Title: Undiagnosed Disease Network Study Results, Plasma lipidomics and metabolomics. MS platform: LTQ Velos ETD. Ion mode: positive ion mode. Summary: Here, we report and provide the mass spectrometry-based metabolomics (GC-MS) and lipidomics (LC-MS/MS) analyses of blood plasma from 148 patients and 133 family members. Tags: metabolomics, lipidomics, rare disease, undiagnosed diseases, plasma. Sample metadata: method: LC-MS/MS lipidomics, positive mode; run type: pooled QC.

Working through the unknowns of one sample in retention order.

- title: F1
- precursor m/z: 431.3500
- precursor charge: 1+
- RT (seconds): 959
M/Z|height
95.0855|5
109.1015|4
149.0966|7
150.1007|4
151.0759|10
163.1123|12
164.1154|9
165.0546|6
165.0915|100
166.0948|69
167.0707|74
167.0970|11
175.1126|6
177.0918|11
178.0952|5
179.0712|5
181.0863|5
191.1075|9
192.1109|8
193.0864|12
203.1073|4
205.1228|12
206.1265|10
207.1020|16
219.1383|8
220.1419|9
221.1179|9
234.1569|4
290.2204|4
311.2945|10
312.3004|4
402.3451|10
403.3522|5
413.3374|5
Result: Ion formula probably C28H47O3+. A better scan would help confirm this. Estimated probability 0.59.
Possible structures for C28H46O3 [M+H]+ (probability): 14% CC(=CCC1=C(O)C(C)=C(C)C(=O)C1=O)CCCC(C)CCCC(C)CCCC(C)C; 10% CC1=C(C)C2=C(CCC(C)(CCCC(C)CCCC(C)CCCC(C)C)O2)C(=O)C1=O; 76% none of these
Fragment ions: 95.0855 = C7H11+; 109.1015 = C8H13+; 149.0966 = C10H13O+; 151.0759 = C9H11O2+; 163.1123 = C11H15O+; 165.0546 = C9H9O3+; 165.0915 = C10H13O2+; 167.0707 = C9H11O3+; 175.1126 = C12H15O+; 177.0918 = C11H13O2+; 179.0712 = C10H11O3+; 181.0863 = C10H13O3+; 191.1075 = C12H15O2+; 193.0864 = C11H13O3+; 203.1073 = C13H15O2+; 205.1228 = C13H17O2+; 207.1020 = C12H15O3+; 219.1383 = C14H19O2+; 221.1179 = C13H17O3+; 311.2945 = C20H39O2+

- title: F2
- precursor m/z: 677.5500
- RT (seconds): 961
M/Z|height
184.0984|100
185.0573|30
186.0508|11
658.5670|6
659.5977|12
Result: Likely inorganic or metal-containing ion. A better scan would help confirm this. Estimated probability 0.78.

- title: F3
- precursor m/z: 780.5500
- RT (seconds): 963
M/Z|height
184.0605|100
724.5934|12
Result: Ion formula probably C44H79NO8P+. A better scan would help confirm this. Estimated probability 0.64.
Fragment ions: 184.0605 = C8H10NO4+

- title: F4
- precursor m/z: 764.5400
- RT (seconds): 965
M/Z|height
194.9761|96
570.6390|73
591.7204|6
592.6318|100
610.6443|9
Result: Ion formula probably C40H79NO10P+. A better scan would help confirm this. Some main peaks are unassigned, so the spectrum may be mixed.

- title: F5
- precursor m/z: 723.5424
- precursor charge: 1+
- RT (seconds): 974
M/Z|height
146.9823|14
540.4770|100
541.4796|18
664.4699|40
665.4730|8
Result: Tentatively the lipid SM 34:2;O2 (C39H77N2O6P, [M+Na]+). Estimated probability 0.53.
Fragment ions: 146.9823 = C2H5NaO4P+; 664.4699 = C36H68NNaO6P+

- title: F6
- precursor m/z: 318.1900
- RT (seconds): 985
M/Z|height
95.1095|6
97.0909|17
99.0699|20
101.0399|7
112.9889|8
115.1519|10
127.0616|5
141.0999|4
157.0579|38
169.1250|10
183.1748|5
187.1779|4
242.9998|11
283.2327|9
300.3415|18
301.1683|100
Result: Ion formula C15H28NO6+; adduct and structure open. A better scan would help confirm this. Some main peaks are unassigned, so the spectrum may be mixed.

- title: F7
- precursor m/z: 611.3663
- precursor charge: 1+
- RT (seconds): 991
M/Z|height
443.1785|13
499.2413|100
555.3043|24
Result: Ion formula probably C40H52O3P+. Likely class: Benzene and substituted derivatives. Estimated probability 0.66.
Possible structures for C40H51O3P [M+H]+ (probability): 10% CC(C)(C)c1ccc(OP(Oc2ccc(-c3ccccc3)cc2)Oc2ccc(C(C)(C)C)cc2C(C)(C)C)c(C(C)(C)C)c1 (in silico); 90% none of these
Fragment ions: 443.1785 = C28H28O3P+; 499.2413 = C32H36O3P+; 555.3043 = C36H44O3P+

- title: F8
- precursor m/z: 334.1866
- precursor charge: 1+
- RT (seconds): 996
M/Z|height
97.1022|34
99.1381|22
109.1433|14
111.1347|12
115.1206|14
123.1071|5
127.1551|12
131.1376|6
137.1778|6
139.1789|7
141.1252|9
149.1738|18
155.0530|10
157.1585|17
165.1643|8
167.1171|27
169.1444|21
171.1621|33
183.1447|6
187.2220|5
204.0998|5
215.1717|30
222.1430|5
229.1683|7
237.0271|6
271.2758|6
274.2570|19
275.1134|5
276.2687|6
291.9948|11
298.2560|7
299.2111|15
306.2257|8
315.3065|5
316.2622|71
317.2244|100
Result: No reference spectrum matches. Formula: undetermined. Low-mass fragments fit 169.1444 C8H17N4+.

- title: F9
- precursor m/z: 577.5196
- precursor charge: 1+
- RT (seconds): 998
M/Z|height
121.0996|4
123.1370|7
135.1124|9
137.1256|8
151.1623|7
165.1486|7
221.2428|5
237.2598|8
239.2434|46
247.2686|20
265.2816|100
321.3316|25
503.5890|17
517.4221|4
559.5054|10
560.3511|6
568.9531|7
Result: Ion formula C37H69O4+; adduct and structure open. A better scan would help confirm this.

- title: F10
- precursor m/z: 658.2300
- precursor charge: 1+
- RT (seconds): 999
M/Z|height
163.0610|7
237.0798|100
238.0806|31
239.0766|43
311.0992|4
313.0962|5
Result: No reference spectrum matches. Formula candidates: C37H40NO6S2+, score 0.10.

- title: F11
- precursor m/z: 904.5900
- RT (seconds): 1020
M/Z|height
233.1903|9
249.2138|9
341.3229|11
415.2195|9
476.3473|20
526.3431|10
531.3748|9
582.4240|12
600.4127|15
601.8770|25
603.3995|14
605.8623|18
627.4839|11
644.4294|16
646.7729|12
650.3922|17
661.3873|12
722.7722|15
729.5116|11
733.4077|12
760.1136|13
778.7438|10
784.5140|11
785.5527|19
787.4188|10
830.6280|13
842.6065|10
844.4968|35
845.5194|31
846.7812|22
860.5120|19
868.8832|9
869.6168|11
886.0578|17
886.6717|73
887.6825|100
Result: Ion formula probably C47H87NO13P+. A better scan would help confirm this. Some main peaks are unassigned, so the spectrum may be mixed.

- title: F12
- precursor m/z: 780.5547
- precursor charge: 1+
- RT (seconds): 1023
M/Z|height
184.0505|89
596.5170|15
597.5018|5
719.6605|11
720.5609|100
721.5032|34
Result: Ion formula C44H79NO8P+; adduct and structure open. A better scan would help confirm this. Estimated probability 0.96.
Fragment ions: 721.5032 = C41H72NO7P+•

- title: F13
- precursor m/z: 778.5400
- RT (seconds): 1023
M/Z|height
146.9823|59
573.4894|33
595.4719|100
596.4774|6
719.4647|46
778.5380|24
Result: Ion formula probably C42H78NNaO8P+. Estimated probability 0.51.
Fragment ions: 146.9823 = C2H5NaO4P+; 573.4894 = C37H65O4+; 719.4647 = C39H69NaO8P+; 778.5380 = precursor

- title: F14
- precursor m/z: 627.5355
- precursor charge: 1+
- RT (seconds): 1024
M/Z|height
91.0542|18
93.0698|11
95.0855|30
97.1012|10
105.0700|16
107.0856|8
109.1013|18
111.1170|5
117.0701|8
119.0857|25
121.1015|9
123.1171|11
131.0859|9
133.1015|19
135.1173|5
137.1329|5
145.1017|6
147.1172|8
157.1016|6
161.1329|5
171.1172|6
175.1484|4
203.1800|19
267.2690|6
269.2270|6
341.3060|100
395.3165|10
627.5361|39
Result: Ion formula probably C41H71O4+.
Fragment ions: 91.0542 = C7H7+; 93.0698 = C7H9+; 95.0855 = C7H11+; 97.1012 = C7H13+; 105.0700 = C8H9+; 107.0856 = C8H11+; 109.1013 = C8H13+; 111.1170 = C8H15+; 117.0701 = C9H9+; 119.0857 = C9H11+; 121.1015 = C9H13+; 123.1171 = C9H15+; 131.0859 = C10H11+; 133.1015 = C10H13+; 135.1173 = C10H15+; 137.1329 = C10H17+; 145.1017 = C11H13+; 147.1172 = C11H15+; 157.1016 = C12H13+; 161.1329 = C12H17+; 171.1172 = C13H15+; 175.1484 = C13H19+; 203.1800 = C15H23+; 267.2690 = C18H35O+; 269.2270 = C20H29+; 341.3060 = C21H41O3+; 395.3165 = C24H43O4+; 627.5361 = precursor

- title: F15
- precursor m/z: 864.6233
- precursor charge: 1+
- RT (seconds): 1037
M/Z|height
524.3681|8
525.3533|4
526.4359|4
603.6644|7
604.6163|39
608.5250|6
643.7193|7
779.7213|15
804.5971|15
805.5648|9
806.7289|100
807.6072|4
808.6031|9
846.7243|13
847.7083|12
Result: Ion formula probably C46H90NO11S+. A better scan would help confirm this. Some main peaks are unassigned, so the spectrum may be mixed.

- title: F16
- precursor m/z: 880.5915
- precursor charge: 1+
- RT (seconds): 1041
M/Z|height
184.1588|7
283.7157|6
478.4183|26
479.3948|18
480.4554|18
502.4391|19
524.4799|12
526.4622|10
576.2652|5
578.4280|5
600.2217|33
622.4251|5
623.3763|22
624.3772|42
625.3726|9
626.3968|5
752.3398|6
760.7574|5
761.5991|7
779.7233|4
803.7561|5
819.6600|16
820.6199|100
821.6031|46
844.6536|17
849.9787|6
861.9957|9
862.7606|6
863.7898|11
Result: Ion formula probably C45H87NO13P+. A better scan would help confirm this.
